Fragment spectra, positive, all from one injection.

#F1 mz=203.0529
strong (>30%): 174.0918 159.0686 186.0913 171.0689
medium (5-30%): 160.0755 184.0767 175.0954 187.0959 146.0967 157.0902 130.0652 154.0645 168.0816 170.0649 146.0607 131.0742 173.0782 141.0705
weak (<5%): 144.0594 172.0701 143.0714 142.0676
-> Probably not a sample metabolite as such: calcium adduct ion, CaC6H15N2OS+. Estimated probability 0.52. RT = 28 s

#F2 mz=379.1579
strong (>30%): 379.1573 [precursor]
medium (5-30%): 217.1052 [C8H18NaO5+ loss of C6H10O5] 203.0532 [C6H12NaO6+ loss of C8H16O4]
weak (<5%): 120.0829 283.1200 [C14H19O6+ loss of H9NaO4]
-> Ion formula probably C14H28NaO10+. Class: Fatty Acyls. Estimated probability 0.88. RT = 34 s.
Structure candidates for C14H28O10 [M+Na]+, most likely first: CCC(O)C(O)C(OC1OC(CO)C(O)C(O)C1O)C(CO)OC 24%; CC(C)C(O)C(O)C(OC1OC(CO)C(O)C(O)C1O)C(O)CO 6%; CCCC(O)C(O)C(OC1OC(CO)C(O)C(O)C1O)C(O)CO 5%; COC(C(O)CO)C(C)C(O)COC1OC(CO)C(O)C(O)C1O 3%; other 62%

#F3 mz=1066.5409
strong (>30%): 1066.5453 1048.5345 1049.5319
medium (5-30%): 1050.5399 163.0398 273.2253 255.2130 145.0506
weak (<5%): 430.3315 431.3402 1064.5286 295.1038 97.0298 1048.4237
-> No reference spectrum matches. No formula scored well. Neutral losses: H2O to 1048.5345. Small ions: 97.0298 C5H5O2+. RT = 234 s

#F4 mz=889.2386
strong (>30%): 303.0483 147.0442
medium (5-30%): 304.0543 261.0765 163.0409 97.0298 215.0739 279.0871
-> Ion formula C41H45O22+; adduct and structure open. RT = 250 s

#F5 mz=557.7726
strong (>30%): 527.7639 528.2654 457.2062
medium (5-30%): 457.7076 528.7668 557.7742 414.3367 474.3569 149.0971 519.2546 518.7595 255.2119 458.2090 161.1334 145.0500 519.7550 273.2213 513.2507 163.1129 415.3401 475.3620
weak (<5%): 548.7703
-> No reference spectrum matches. No formula scored well. Neutral losses: CH2O to 527.7639. Small ions: 161.1334 C12H17+. RT = 257 s

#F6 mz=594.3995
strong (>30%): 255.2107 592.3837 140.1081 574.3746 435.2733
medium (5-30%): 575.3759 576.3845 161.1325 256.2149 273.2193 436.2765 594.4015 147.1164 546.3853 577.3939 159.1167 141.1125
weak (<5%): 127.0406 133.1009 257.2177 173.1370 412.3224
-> Ion formula C33H56NO8+; adduct and structure open. This scan alone may not settle the call. RT = 267 s

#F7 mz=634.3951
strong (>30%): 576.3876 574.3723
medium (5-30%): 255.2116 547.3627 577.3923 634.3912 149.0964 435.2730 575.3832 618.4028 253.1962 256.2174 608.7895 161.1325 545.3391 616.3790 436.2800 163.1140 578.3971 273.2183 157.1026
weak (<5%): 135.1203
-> Ion formula C35H56NO9+; adduct and structure open. This scan alone may not settle the call. RT = 268 s

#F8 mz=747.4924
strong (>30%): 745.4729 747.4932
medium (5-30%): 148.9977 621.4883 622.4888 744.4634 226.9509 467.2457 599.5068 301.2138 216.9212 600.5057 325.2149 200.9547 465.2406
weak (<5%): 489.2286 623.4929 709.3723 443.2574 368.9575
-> Ion formula C41H73NaO8P+; adduct and structure open. RT = 649 s

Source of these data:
Source given for the study: food metagenome
Instrument: maXis
Method: C18 reversed-phase UHPLC, maXis Impact, positive mode
Material: tomato
Time: Day 5
Extract: ethanol
Project: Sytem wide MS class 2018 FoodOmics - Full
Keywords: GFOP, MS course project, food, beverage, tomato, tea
